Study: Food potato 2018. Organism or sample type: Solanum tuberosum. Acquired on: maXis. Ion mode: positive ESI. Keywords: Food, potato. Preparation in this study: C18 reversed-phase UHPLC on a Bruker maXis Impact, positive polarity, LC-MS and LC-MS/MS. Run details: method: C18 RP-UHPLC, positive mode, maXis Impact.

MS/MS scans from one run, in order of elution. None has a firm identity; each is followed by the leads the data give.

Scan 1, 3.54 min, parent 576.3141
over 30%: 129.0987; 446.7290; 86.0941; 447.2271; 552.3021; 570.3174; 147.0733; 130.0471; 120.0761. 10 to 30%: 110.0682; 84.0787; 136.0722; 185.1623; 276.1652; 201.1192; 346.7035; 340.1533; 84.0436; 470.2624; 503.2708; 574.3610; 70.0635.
Fragments with one fitting formula: 84.0787 C5H10N+, 70.0635 C4H8N+.

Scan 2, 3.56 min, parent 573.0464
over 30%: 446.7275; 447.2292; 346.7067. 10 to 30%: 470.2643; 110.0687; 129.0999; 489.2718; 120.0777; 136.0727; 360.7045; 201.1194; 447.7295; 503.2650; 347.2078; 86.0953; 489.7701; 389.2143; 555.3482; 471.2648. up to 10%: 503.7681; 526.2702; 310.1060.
Fragments with one fitting formula: 86.0953 C5H12N+.

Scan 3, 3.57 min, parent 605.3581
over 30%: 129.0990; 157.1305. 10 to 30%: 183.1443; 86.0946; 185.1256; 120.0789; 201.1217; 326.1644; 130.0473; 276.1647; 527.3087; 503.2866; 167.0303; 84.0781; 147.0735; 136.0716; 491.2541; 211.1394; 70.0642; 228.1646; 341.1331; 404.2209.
Mass differences fit C6H6 to 527.3087. Fragments with one fitting formula: 86.0946 C5H12N+, 70.0642 C4H8N+.

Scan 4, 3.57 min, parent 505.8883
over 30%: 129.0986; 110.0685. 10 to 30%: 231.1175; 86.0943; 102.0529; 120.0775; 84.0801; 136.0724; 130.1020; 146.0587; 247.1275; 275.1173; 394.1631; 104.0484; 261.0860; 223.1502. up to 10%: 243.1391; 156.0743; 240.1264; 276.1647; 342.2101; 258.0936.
Fragments with one fitting formula: 102.0529 C4H8NO2+, 86.0943 C5H12N+, 84.0801 C5H10N+.

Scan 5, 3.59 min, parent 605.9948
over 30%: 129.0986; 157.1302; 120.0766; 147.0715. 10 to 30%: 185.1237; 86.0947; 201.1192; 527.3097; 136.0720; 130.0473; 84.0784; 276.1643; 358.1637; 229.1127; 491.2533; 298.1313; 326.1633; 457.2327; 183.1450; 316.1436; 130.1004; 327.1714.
Fragments with one fitting formula: 86.0947 C5H12N+.

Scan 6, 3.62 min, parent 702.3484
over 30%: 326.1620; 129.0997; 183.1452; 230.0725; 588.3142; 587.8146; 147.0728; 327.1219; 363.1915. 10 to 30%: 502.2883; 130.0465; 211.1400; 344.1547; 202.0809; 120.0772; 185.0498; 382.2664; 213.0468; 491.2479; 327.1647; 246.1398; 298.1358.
Unknown.

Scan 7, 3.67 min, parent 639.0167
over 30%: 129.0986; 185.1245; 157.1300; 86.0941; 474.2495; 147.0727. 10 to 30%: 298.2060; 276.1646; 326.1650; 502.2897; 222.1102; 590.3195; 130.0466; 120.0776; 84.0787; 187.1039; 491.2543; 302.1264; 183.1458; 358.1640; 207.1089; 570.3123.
Fragments with one fitting formula: 84.0787 C5H10N+.

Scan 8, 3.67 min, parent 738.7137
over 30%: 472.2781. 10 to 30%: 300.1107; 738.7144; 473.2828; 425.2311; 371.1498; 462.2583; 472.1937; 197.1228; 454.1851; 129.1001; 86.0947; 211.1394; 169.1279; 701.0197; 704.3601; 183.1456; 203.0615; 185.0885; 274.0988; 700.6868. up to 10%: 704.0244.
Fragments with one fitting formula: 86.0947 C5H12N+.

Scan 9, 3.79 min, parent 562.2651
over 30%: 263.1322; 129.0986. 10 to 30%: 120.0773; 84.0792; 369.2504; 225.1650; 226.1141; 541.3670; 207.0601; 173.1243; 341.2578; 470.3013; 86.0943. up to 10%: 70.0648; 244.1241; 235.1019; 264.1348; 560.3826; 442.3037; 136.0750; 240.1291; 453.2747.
Fragments with one fitting formula: 86.0943 C5H12N+, 84.0792 C5H10N+, 70.0648 C4H8N+.

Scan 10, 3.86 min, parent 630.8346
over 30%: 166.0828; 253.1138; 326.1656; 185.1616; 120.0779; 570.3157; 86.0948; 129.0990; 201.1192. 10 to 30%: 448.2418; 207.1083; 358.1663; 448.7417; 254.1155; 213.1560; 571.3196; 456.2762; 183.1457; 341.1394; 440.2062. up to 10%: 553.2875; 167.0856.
Fragments with one fitting formula: 86.0948 C5H12N+.

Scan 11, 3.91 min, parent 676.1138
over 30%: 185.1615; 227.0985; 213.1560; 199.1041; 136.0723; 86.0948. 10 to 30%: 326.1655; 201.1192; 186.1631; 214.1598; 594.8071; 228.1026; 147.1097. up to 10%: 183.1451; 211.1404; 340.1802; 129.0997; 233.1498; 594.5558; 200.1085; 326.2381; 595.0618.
Fragments with one fitting formula: 86.0948 C5H12N+.

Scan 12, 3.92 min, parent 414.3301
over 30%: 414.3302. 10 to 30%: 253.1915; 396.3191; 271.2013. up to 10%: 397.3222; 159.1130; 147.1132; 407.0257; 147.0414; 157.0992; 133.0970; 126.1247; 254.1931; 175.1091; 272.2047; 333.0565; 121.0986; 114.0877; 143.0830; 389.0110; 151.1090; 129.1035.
Mass differences fit H2O to 396.3191. Candidate ion formulas, none certain: C22H44N3O4+ (60% of fragment height). If right, neutral C22H43N3O4, [M+H]+. Under C22H44N3O4+: peaks explained: 396.3191 C22H42N3O3+, 159.1130 C7H15N2O2+, 157.0992 C12H13+, 147.1132 C6H15N2O2+, 133.0970 C5H13N2O2+.

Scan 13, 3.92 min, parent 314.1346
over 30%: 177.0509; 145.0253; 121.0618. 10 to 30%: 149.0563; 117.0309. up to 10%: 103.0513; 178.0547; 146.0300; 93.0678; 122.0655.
Ion formula probably C18H20NO4+. A better scan would help confirm this. Much of the strong signal is not assigned to this ion.

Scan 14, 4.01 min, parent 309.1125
over 30%: 85.0267 [C4H5O2+]; 129.0514. 10 to 30%: 147.0615; 71.0475 [C4H7O+]. up to 10%: 111.0415; 83.0472 [C5H7O+]; 145.0469; 101.0576 [C5H9O2+]; 97.0276 [C5H5O2+]; 127.0354; 75.0419; 87.0417; 86.0306.
Ion formula probably C19H17O4+. May be an in-source fragment. Estimated probability 0.60.

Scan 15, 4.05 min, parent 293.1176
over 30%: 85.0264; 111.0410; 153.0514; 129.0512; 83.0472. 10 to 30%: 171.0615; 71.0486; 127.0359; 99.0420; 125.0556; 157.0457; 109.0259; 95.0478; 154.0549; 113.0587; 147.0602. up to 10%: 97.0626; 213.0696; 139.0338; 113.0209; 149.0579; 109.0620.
Mass differences fit C6H10O4 to 147.0602.

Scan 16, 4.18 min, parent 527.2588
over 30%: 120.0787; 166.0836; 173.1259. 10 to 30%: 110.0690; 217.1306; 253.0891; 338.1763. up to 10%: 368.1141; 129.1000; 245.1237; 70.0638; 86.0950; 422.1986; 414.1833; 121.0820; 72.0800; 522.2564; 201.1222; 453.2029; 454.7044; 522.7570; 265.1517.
Fragments with one fitting formula: 86.0950 C5H12N+, 72.0800 C4H10N+, 70.0638 C4H8N+.

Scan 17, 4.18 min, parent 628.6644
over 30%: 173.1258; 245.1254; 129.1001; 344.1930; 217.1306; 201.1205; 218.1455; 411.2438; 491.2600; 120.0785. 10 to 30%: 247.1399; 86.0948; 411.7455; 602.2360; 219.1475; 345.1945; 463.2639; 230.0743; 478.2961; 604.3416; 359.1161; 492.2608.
Fragments with one fitting formula: 86.0948 C5H12N+.

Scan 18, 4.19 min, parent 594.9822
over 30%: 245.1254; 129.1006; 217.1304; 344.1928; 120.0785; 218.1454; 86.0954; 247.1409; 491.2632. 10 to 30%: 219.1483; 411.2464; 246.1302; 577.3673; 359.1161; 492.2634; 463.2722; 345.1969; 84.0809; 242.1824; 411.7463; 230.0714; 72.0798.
Fragments with one fitting formula: 86.0954 C5H12N+, 84.0809 C5H10N+, 72.0798 C4H10N+.

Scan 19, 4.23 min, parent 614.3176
over 30%: 245.1249; 129.0998; 344.1930; 143.1154; 217.1305; 218.1454; 120.0787; 491.2612; 247.1403. 10 to 30%: 589.2054; 86.0951 [C5H12N+]; 219.1456; 411.2458; 171.1095; 463.2674; 244.1267; 492.2584 [C22H34N7O6+ loss of C4H10O4]; 84.0797 [C5H10N+]; 478.2987; 345.1951; 411.7456; 474.1782 [C18H28N5O10+ loss of C8H16N2].
Ion formula probably C26H44N7O10+. This spectrum alone may not be enough to confirm it. Estimated probability 0.63.

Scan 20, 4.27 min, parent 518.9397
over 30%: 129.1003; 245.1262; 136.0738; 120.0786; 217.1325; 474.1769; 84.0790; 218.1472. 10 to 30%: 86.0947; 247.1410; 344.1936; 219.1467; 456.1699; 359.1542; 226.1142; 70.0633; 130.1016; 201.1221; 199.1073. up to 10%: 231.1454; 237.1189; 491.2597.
Fragments with one fitting formula: 86.0947 C5H12N+, 84.0790 C5H10N+, 70.0633 C4H8N+.

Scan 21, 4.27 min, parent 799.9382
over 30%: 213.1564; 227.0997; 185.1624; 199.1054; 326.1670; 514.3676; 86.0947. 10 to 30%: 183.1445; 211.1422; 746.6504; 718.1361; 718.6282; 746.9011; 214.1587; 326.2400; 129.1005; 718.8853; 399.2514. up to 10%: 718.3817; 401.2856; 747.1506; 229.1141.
Fragments with one fitting formula: 86.0947 C5H12N+.

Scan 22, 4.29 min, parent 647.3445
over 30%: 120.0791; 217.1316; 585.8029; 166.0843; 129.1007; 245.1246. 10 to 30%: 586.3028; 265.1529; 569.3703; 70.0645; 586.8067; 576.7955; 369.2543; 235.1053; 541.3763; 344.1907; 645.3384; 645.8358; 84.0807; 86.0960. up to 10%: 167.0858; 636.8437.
Fragments with one fitting formula: 86.0960 C5H12N+, 84.0807 C5H10N+, 70.0645 C4H8N+.
